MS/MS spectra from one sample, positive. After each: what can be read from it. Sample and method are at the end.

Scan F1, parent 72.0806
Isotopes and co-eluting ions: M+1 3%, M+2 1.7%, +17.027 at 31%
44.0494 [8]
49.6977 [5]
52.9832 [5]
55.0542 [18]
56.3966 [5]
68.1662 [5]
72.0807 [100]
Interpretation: Likely formula C4H9N ([M+H]+, ion C4H10N+). Retention 894 s. CE 50.
Annotated peaks: 72.0807 precursor; 55.0542 C4H7+ (loss of NH3); 44.0494 C2H6N+ (loss of C2H4)
Ranked candidates for C4H9N [M+H]+: 0.18 Pyrrolidine, C1CCNC1; 0.82 not listed

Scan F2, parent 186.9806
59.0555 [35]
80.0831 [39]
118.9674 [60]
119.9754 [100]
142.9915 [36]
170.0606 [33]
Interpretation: Reads as inorganic or metal-containing ion. This scan alone may not settle the call. Retention 894 s. CE 50.

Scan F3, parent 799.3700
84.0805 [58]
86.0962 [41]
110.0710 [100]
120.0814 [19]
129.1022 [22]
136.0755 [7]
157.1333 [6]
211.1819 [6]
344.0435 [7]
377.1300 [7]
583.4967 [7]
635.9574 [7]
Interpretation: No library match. Formula: undetermined. The spectrum may be mixed. Retention 894 s. CE 50.

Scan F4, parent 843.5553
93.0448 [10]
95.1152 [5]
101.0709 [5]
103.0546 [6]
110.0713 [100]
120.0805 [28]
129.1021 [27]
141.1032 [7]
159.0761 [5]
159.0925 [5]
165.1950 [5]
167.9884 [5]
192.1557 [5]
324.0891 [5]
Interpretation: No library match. Formula: undetermined. The spectrum may be mixed. Retention 894 s. CE 50.

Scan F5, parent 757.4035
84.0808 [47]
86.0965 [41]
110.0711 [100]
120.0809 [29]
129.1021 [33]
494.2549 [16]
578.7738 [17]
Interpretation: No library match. Formula: undetermined. The spectrum may be mixed. Retention 894 s. CE 50.

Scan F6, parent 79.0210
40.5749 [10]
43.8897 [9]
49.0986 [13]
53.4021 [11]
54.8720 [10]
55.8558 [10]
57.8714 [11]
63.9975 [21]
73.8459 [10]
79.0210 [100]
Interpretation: Composition C2H7OS+; not identified further. This scan alone may not settle the call. Retention 894 s. CE 50.

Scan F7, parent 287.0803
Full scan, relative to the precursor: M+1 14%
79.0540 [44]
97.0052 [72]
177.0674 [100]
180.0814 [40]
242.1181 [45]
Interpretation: Tentative composition C9H21O6P2+. This scan alone may not settle the call. Retention 894 s. CE 50.
Annotated peaks: 177.0674 C7H14O3P+ (loss of C2H7O3P); 97.0052 CH6O3P+ (loss of C8H15O3P); 79.0540 C6H7+
Ranked candidates for C9H20O6P2 [M+H]+: 0.33 CCC1(COP(C)(=O)OC)COP(C)(=O)OC1; 0.67 not listed

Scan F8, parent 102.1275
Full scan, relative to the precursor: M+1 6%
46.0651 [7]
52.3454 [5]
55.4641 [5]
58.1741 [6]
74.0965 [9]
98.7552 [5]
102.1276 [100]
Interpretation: Composition C6H16N+; not identified further. This scan alone may not settle the call. Retention 895 s. CE 50.

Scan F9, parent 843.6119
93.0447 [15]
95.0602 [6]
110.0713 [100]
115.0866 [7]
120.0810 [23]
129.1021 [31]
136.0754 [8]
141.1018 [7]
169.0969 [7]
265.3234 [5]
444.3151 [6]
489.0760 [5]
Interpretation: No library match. Formula: undetermined. The spectrum may be mixed. Retention 895 s. CE 50.

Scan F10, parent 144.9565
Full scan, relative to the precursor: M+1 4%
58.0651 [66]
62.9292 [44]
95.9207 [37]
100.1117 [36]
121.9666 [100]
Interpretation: Reads as inorganic or metal-containing ion. Retention 895 s. CE 50.

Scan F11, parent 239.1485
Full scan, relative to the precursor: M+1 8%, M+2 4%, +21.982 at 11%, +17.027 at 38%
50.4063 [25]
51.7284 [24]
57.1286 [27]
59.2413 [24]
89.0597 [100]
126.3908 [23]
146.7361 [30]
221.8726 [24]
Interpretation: Composition C10H23O6+; not identified further. This scan alone may not settle the call. Much of the strong signal is not assigned to this ion. Retention 896 s. CE 50.

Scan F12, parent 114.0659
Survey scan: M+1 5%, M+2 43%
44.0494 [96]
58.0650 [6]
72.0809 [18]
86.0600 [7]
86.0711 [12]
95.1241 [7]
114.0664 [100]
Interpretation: [M+H]+ of C4H7N3O, probably Creatinine, CN1CC(=O)NC1=N. Retention 896 s. CE 50.
Annotated peaks: 114.0664 precursor; 86.0711 C3H8N3+ (loss of CO); 58.0650 C3H8N+ (loss of CN2O); 44.0494 C2H6N+ (loss of C2H2N2O)
Ranked candidates for C4H7N3O [M+H]+: 0.87 Creatinine, CN1CC(=O)NC1=N; 0.13 not listed

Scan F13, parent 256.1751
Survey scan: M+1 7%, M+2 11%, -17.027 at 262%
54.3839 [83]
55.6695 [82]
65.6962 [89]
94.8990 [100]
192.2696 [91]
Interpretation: Tentative composition C10H26NO6+. Another ion of the same compound would help confirm this. Much of the strong signal is not assigned to this ion. Retention 896 s. CE 50.

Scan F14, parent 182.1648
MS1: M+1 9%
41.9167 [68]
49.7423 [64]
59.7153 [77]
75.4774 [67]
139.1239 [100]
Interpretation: Composition C10H20N3+; not identified further. This scan alone may not settle the call. Much of the strong signal is not assigned to this ion. Retention 896 s. CE 50.

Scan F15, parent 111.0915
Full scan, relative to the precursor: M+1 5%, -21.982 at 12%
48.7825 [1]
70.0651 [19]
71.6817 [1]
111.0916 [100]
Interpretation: Composition C6H11N2+; not identified further. This scan alone may not settle the call. Retention 897 s. CE 50.
Annotated peaks: 111.0916 precursor; 70.0651 C4H8N+ (loss of C2H3N)

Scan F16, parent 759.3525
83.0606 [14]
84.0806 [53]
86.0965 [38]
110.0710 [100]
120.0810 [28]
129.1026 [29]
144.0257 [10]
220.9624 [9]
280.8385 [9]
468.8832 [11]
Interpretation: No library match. Formula: undetermined. The spectrum may be mixed. Retention 897 s. CE 50.

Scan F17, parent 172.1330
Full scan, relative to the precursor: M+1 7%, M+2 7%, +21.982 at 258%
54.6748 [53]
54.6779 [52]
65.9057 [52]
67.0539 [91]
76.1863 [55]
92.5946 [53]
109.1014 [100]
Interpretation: Composition C9H18NO2+; not identified further. Much of the strong signal is not assigned to this ion. Retention 897 s. CE 50.

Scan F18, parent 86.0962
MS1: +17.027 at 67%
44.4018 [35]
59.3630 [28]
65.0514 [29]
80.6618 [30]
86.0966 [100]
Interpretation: Composition C5H12N+; not identified further. This scan alone may not settle the call. Retention 897 s. CE 50.

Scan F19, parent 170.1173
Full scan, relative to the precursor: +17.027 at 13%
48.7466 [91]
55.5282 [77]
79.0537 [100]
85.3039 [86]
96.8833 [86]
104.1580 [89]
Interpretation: Composition C9H16NO2+; not identified further. This scan alone may not settle the call. Much of the strong signal is not assigned to this ion. Retention 897 s. CE 50.

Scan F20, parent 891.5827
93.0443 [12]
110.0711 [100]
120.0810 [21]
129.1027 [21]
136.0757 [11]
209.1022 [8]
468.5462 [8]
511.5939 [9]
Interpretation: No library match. Formula: undetermined. The spectrum may be mixed. Retention 897 s. CE 50.

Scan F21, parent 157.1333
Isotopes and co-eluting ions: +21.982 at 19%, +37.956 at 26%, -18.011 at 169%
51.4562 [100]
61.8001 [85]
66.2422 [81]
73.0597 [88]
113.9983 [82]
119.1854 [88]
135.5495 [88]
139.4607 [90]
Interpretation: Tentative composition C8H17N2O+. This scan alone may not settle the call. Much of the strong signal is not assigned to this ion. Retention 897 s. CE 50.

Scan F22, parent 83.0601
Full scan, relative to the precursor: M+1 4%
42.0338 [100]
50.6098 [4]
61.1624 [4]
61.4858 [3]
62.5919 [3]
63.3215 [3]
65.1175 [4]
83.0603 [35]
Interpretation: Composition C4H7N2+; not identified further. This scan alone may not settle the call. Retention 898 s. CE 50.
Annotated peaks: 83.0603 precursor; 42.0338 C2H4N+ (loss of C2H3N)

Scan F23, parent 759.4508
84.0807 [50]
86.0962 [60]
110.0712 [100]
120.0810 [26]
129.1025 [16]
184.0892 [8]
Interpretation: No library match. Formula: undetermined. The spectrum may be mixed. Retention 898 s. CE 50.

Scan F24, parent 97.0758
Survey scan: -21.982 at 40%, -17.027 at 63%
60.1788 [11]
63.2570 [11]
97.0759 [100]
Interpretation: Composition C5H9N2+; not identified further. This scan alone may not settle the call. Retention 898 s. CE 50.

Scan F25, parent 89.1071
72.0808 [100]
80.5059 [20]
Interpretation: Likely formula C4H12N2 ([M+H]+, ion C4H13N2+). This scan alone may not settle the call. The spectrum may be mixed. Retention 898 s. CE 50.
Annotated peaks: 72.0808 C4H10N+ (loss of NH3)
Ranked candidates for C4H12N2 [M+H]+: 0.14 Putrescine, NCCCCN; 0.04 1,1-Dimethylethylenediamine, CN(C)CCN; 0.04 N-Ethylethylenediamine, CCNCCN; 0.03 N'-methylpropane-1,3-diamine, CNCCCN; 0.75 not listed

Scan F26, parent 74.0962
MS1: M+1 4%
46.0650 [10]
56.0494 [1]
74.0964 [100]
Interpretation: Composition C4H12N+; not identified further. Retention 899 s. CE 50.
Annotated peaks: 74.0964 precursor; 46.0650 C2H8N+ (loss of C2H4)

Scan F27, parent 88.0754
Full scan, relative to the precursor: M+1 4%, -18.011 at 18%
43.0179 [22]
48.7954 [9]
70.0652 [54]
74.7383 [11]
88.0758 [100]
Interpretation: Likely formula C4H9NO ([M+H]+, ion C4H10NO+). Retention 899 s. CE 50.
Annotated peaks: 88.0758 precursor; 70.0652 C4H8N+ (loss of H2O); 43.0179 C2H3O+ (loss of C2H7N)
Ranked candidates for C4H9NO [M+H]+: 0.12 Dimethylacetamide, CC(=O)N(C)C; 0.07 3-aminobutan-2-one, CC(=O)C(C)N; 0.04 pyrrolidin-3-ol, OC1CCNC1; 0.03 2-(1-Aziridinyl)ethanol, OCCN1CC1; 0.74 not listed

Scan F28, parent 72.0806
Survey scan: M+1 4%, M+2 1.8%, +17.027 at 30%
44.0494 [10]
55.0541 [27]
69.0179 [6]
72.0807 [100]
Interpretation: Likely formula C4H9N ([M+H]+, ion C4H10N+). Retention 899 s. CE 50.
Annotated peaks: 72.0807 precursor; 55.0541 C4H7+ (loss of NH3); 44.0494 C2H6N+ (loss of C2H4)
Ranked candidates for C4H9N [M+H]+: 0.18 Pyrrolidine, C1CCNC1; 0.82 not listed

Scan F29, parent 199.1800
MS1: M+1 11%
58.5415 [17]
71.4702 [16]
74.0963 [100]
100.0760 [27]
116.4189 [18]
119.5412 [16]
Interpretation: Likely formula C11H22N2O ([M+H]+, ion C11H23N2O+). Retention 899 s. CE 50.
Annotated peaks: 100.0760 C5H10NO+ (loss of C6H13N); 74.0963 C4H12N+ (loss of C7H11NO)
Ranked candidates for C11H22N2O [M+H]+: 0.22 3-cyclohexyl-1,1-diethylurea, CCN(CC)C(=O)NC1CCCCC1; 0.78 not listed

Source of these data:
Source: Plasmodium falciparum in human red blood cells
Instrument: Thermo Orbitrap Exploris 240
This injection: health: infected; time: 12 h; material: red blood cells; dose: 41 µM; strain: PfD7-GFP; chromatography: HILIC; Atlantis Premier BEH Z-HILIC (100 x 2.1mm, 1.7um)
Data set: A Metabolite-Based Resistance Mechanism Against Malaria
